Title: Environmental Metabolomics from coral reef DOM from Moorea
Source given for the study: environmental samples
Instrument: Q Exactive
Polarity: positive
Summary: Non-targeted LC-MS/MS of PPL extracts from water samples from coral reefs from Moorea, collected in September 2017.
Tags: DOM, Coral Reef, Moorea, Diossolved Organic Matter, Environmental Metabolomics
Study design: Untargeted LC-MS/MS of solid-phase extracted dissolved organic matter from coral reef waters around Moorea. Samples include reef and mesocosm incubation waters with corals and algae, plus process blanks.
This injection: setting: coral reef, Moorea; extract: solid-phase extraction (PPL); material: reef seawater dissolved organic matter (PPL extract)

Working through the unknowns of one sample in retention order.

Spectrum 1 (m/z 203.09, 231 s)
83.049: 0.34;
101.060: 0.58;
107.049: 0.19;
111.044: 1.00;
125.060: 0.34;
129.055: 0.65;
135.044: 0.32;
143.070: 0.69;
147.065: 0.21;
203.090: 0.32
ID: Small ions: 147.065 C6H11O4+, 143.070 C7H11O3+, 129.055 C6H9O3+, 125.060 C7H9O2+, 111.044 C6H7O2+, 101.060 C5H9O2+, 83.049 C5H7O+.

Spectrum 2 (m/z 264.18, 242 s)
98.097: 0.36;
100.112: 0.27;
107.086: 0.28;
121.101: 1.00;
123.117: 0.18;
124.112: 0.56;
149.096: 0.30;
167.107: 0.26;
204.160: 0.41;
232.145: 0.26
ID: Small ions: 124.112 C8H14N+, 123.117 C9H15+, 121.101 C9H13+, 107.086 C8H11+, 100.112 C6H14N+, 98.097 C6H12N+.

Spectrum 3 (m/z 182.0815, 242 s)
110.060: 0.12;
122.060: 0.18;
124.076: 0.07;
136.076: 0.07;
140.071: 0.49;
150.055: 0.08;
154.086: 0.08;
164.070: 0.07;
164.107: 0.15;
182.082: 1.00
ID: Small ions: 154.086 C8H12NO2+, 140.071 C7H10NO2+, 136.076 C8H10NO+, 124.076 C7H10NO+, 122.060 C7H8NO+, 110.060 C6H8NO+.

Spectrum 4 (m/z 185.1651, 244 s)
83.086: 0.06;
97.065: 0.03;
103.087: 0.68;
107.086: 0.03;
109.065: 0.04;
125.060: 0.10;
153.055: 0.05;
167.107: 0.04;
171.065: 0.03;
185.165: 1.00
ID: Small ions: 103.087 C4H11N2O+, 83.086 C6H11+.

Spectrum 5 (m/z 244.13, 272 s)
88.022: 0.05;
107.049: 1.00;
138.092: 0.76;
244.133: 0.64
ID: Small ions: 138.092 C8H12NO+, 107.049 C7H7O+.

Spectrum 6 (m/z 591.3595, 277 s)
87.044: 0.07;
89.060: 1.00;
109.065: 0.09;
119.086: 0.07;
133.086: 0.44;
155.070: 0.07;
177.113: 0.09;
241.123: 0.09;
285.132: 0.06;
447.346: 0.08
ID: Small ions: 155.070 C8H11O3+, 133.086 C6H13O3+, 119.086 C9H11+, 109.065 C7H9O+, 89.060 C4H9O2+, 87.044 C4H7O2+. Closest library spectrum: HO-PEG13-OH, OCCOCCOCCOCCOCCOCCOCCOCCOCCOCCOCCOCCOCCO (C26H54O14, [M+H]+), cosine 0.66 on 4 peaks; too weak to name it.

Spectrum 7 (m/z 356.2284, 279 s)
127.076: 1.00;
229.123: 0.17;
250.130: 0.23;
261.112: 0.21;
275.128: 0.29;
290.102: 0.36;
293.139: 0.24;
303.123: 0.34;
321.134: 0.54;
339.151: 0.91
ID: Small ions: 127.076 C7H11O2+.

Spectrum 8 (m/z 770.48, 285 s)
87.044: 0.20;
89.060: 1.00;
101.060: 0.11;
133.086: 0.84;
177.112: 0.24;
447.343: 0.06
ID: Small ions: 133.086 C6H13O3+, 101.060 C5H9O2+, 89.060 C4H9O2+, 87.044 C4H7O2+.
